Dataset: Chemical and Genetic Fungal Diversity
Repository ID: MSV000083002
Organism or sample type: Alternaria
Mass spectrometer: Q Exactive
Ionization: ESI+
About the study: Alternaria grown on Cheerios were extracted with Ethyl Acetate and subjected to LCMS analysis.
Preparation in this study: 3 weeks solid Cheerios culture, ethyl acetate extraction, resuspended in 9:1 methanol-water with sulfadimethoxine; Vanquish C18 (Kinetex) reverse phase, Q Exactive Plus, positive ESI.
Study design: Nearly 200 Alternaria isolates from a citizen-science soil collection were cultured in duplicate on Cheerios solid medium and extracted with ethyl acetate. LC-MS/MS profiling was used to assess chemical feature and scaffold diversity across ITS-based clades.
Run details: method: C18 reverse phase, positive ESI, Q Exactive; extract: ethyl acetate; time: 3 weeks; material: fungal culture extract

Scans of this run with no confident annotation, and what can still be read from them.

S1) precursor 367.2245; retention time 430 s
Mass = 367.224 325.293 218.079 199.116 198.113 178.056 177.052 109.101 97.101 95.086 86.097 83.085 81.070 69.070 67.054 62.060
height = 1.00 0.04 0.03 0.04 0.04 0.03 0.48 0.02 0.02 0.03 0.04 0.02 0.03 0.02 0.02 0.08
ion = [C22H32NaO3+ precursor] - - - - - [C8H10NaO3+] [C8H13+] - [C7H11+] - - [C6H9+] [C5H9+] [C5H7+] -
Annotation?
C22H32NaO3+; most likely C22H32O3 as [M+Na]+. No structure assigned. A better scan would help confirm this. Estimated probability 0.81.

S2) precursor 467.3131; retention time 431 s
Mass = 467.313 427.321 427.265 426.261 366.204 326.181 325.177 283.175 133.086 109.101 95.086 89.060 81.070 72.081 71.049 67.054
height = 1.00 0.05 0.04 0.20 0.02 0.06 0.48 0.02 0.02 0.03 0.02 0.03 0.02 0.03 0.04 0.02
ion = [C28H44NaO4+ precursor] [C28H43O3+ (HNaO lost)] - - - - [C19H26NaO3+] - - [C8H13+] [C7H11+] - - - [C4H7O+] -
Which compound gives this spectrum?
Best ion formula, uncertain: C28H44NaO4+. Estimated probability 0.64.

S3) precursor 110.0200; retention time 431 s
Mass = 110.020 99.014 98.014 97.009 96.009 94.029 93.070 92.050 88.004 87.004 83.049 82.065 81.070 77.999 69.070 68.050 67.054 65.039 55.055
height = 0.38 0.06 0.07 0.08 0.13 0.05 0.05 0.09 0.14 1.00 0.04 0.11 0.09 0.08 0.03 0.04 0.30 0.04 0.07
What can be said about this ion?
Probably not a sample metabolite as such: magnesium adduct ion, MgC2H4N3O+. A better scan would help confirm this. Estimated probability 0.89.

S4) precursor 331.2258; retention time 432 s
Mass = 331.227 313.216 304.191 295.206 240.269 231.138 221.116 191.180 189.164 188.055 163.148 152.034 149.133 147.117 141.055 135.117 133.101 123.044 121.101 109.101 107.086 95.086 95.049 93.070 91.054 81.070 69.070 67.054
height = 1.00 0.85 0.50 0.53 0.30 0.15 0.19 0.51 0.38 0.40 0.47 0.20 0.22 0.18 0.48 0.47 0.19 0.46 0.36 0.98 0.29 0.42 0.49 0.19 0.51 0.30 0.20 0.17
ion = [C21H31O3+ precursor] [C21H29O2+ (H2O lost)] - [C21H27O+ (2 H2O lost)] - [C15H19O2+] - [C14H23+] [C14H21+] - [C12H19+] - [C11H17+] [C11H15+] [C7H9O3+] [C10H15+] [C10H13+] [C7H7O2+] - [C8H13+] [C8H11+] [C7H11+] [C6H7O+] [C7H9+] [C7H7+] [C6H9+] [C5H9+] [C5H7+]
Identity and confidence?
C21H31O3+; most likely C21H30O3 as [M+H]+. No structure assigned. Likely class: Prenol lipids. Estimated probability 0.86.

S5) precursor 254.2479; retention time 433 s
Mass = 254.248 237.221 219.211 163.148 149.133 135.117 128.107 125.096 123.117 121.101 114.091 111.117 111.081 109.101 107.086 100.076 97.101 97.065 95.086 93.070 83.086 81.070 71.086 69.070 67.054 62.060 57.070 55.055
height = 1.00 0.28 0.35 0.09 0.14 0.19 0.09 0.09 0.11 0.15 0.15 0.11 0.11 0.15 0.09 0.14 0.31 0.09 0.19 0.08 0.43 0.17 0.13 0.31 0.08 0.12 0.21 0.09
ion = [C16H32NO+ precursor] [C16H29O+ (NH3 lost)] [C16H27+ (H2O + NH3 lost)] - - [C10H15+] [C7H14NO+] [C8H13O+] [C9H15+] - [C6H12NO+] [C8H15+] [C7H11O+] [C8H13+] [C8H11+] [C5H10NO+] [C7H13+] [C6H9O+] [C7H11+] [C7H9+] [C6H11+] [C6H9+] [C5H11+] [C5H9+] [C5H7+] [C2H8NO+] [C4H9+] [C4H7+]
Best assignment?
C16H32NO+; most likely C16H31NO as [M+H]+. No structure assigned. Likely class: Fatty Acyls. Estimated probability 0.75.

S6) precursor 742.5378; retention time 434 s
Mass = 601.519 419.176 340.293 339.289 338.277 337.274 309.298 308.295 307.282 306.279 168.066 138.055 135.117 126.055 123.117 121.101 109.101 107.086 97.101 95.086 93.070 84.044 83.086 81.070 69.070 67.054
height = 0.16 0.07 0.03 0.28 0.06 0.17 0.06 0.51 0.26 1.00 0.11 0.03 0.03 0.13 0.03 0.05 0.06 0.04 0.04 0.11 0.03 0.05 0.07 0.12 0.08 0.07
ion = [C39H69O4+] - - [C21H39O3+] - [C21H37O3+] - [C20H38NO+] - [C20H36NO+] [C8H10NO3+] - - [C6H8NO2+] - - [C8H13+] - [C7H13+] [C7H11+] - [C4H6NO+] [C6H11+] [C6H9+] [C5H9+] [C5H7+]
Identity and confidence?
Tentatively LNAPE 18:1/N-18:2, CCCCCC=CCC=CCCCCCCCC(=O)NCCOP(=O)(O)OCC(O)COC(=O)CCCCCCCC=CCCCCCCCC or a related isomer (C41H76NO8P, [M+H]+). Likely class: Glycerophospholipids. Estimated probability 0.55.
Ranked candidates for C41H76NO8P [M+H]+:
LNAPE 18:1/N-18:2, CCCCCC=CCC=CCCCCCCCC(=O)NCCOP(=O)(O)OCC(O)COC(=O)CCCCCCCC=CCCCCCCCC 0.55
something else 0.45

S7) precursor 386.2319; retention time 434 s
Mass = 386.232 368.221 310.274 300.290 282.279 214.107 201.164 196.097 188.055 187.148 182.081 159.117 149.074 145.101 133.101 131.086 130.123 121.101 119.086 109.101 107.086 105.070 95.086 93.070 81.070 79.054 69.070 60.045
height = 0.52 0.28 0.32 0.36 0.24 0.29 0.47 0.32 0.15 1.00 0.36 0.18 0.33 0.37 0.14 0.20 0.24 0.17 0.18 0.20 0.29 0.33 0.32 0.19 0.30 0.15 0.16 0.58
ion = [C23H32NO4+ precursor] - - - - [C10H16NO4+] [C15H21+] [C10H14NO3+] - [C14H19+] [C9H12NO3+] [C12H15+] - [C11H13+] [C10H13+] [C10H11+] [C7H16NO+] - [C9H11+] [C8H13+] [C8H11+] [C8H9+] [C7H11+] [C7H9+] [C6H9+] [C6H7+] [C5H9+] [C2H6NO+]
What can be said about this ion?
C23H32NO4+; most likely C23H31NO4 as [M+H]+. No structure assigned. Estimated probability 0.80.

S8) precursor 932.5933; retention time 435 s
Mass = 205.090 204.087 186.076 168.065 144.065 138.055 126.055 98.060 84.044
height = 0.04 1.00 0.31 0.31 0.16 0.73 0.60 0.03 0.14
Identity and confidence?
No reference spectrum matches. No formula scored well. By mass alone: 168.065 C8H10NO3+, 144.065 C6H10NO3+, 138.055 C7H8NO2+, 126.055 C6H8NO2+, 84.044 C4H6NO+.

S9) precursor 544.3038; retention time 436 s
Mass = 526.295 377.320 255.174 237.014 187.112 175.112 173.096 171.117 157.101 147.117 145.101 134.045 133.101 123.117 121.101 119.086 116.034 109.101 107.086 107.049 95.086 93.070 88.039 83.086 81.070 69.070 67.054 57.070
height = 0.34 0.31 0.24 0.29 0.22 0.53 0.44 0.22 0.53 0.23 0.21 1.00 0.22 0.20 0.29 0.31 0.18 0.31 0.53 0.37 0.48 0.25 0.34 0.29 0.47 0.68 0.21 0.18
ion = [C34H40NO4+ (H2O lost)] - [C18H23O+] - [C13H15O+] [C12H15O+] [C12H13O+] [C13H15+] [C12H13+] [C11H15+] [C11H13+] [C4H8NO4+] [C10H13+] [C9H15+] - [C9H11+] [C4H6NO3+] [C8H13+] [C8H11+] [C7H7O+] [C7H11+] [C7H9+] [C3H6NO2+] [C6H11+] [C6H9+] [C5H9+] [C5H7+] [C4H9+]
What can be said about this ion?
Best ion formula, uncertain: C34H42NO5+. A better scan would help confirm this. Estimated probability 0.51.
Ranked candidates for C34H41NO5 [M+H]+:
Phomapyrrolidone C, CC1=CC2(C)C(=C(C)C3C4CC(C)CC(C)C4C4Oc5ccc(cc5)CC5(O)N=C(O)C6(OC56)C(=O)C2C43)C1C 0.12
something else 0.88

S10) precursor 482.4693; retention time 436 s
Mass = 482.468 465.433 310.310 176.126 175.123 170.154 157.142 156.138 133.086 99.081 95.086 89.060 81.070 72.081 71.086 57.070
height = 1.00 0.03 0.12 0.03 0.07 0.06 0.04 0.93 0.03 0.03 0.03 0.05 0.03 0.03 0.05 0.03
ion = [C29H60N3O2+ precursor] - [C20H40NO+] - [C11H15N2+] [C10H20NO+] - [C9H18NO+] - - - - - - [C5H11+] -
Annotation?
Best ion formula, uncertain: C29H60N3O2+. Estimated probability 0.52.

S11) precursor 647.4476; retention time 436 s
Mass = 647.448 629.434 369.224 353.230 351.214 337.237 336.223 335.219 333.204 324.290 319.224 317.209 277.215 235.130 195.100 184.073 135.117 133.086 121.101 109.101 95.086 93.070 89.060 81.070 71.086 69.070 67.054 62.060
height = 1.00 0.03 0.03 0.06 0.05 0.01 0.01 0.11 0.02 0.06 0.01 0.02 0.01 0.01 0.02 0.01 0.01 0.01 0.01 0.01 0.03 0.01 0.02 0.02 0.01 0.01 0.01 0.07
ion = [C36H64NaO8+ precursor] - [C18H34NaO6+] [C18H34NaO5+] [C18H32NaO5+] [C20H33O4+] - [C18H32NaO4+] [C18H30NaO4+] - [C18H32NaO3+] [C18H30NaO3+] [C18H29O2+] [C12H20NaO3+] [C9H16NaO3+] - [C10H15+] - - [C8H13+] [C7H11+] [C7H9+] - [C6H9+] [C5H11+] [C5H9+] [C5H7+] -
What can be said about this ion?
Best ion formula, uncertain: C36H64NaO8+. Estimated probability 0.77.

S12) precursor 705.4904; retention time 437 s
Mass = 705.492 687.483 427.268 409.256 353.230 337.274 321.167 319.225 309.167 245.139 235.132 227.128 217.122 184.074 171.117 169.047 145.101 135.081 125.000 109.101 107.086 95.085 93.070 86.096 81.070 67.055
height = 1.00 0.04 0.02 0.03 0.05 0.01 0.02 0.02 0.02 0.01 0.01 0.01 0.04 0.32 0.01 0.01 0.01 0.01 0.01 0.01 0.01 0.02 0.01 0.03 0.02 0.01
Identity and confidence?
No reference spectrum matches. No formula scored well. By mass alone: 95.085 C7H11+, 86.096 C5H12N+, 81.070 C6H9+.

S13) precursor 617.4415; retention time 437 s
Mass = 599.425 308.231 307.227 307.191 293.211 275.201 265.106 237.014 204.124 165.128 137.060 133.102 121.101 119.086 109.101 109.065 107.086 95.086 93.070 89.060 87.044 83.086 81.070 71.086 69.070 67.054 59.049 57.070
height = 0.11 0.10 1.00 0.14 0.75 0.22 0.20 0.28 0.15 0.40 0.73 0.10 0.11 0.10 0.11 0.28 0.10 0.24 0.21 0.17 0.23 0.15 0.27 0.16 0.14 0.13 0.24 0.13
ion = - - [C19H31O3+] [C18H27O4+] [C18H29O3+] [C18H27O2+] - - - [C11H17O+] [C8H9O2+] [C10H13+] - [C9H11+] [C8H13+] [C7H9O+] [C8H11+] [C7H11+] [C7H9+] - [C4H7O2+] [C6H11+] [C6H9+] [C5H11+] [C5H9+] [C5H7+] [C3H7O+] [C4H9+]
What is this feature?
C37H61O7+; most likely C37H60O7 as [M+H]+. No structure assigned. Estimated probability 0.79.

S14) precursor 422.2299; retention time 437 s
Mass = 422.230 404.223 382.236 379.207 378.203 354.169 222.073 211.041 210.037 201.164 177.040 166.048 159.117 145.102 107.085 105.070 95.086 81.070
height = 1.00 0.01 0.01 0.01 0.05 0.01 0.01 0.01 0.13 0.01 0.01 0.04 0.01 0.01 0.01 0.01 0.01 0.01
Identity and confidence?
Best ion formula, uncertain: C24H33NNaO4+.

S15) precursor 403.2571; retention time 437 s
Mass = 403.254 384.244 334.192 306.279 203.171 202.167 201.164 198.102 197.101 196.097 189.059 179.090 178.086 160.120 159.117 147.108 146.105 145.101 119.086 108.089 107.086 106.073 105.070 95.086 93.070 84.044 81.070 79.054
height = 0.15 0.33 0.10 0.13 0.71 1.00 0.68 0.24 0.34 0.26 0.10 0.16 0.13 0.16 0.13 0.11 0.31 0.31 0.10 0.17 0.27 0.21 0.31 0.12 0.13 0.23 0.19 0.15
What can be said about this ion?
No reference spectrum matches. No formula scored well. By mass alone: 159.117 C12H15+, 145.101 C11H13+, 119.086 C9H11+, 107.086 C8H11+, 105.070 C8H9+, 95.086 C7H11+, 93.070 C7H9+, 84.044 C4H6NO+, 81.070 C6H9+, 79.054 C6H7+. Possible markers: 84.044 (glutamate or glutamine fragment).

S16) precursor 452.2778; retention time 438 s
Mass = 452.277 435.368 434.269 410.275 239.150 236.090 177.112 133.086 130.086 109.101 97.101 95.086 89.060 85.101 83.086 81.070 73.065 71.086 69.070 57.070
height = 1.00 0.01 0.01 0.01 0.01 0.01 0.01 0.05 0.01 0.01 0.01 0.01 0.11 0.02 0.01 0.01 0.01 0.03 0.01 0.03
ion = [C26H39NNaO4+ precursor] - - - - [C10H15NNaO4+] - - [C6H12NO2+] [C8H13+] [C7H13+] [C7H11+] - [C6H13+] [C6H11+] [C6H9+] [C4H9O+] [C5H11+] [C5H9+] [C4H9+]
Best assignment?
C26H39NNaO4+; most likely C26H39NO4 as [M+Na]+. No structure assigned. A better scan would help confirm this. Estimated probability 0.80.

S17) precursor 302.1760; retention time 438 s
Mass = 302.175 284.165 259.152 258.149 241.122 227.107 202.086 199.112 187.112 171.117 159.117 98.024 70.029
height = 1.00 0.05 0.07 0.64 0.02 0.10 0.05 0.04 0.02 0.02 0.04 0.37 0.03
ion = [C18H24NO3+ precursor] [C18H22NO2+ (H2O lost)] - [C16H20NO2+ (C2H4O lost)] - [C15H15O2+ (C3H9NO lost)] [C12H12NO2+] [C14H15O+] - - [C12H15+] [C4H4NO2+] [C3H4NO+]
Which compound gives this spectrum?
C18H24NO3+; most likely C18H23NO3 as [M+H]+. No structure assigned. Estimated probability 0.84.

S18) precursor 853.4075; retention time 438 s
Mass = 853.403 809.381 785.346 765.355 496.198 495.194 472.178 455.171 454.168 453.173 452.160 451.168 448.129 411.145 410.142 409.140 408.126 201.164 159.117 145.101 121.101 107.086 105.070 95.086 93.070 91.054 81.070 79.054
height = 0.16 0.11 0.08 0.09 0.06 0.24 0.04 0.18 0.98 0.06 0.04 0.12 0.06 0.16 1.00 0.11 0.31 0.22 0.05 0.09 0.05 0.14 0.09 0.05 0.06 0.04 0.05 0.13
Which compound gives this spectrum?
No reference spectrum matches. No formula scored well. By mass alone: 159.117 C12H15+, 145.101 C11H13+, 107.086 C8H11+, 105.070 C8H9+, 93.070 C7H9+, 79.054 C6H7+.

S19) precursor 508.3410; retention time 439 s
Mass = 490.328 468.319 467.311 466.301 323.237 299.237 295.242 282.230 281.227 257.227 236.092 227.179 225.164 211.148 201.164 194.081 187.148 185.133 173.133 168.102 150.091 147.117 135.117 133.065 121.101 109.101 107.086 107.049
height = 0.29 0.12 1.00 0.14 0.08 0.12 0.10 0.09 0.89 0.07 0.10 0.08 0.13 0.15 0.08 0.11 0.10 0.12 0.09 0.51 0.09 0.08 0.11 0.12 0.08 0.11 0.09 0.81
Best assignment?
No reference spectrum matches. No formula scored well. By mass alone: 173.133 C13H17+, 168.102 C9H14NO2+, 150.091 C9H12NO+, 147.117 C11H15+, 135.117 C10H15+, 109.101 C8H13+, 107.086 C8H11+, 107.049 C7H7O+.
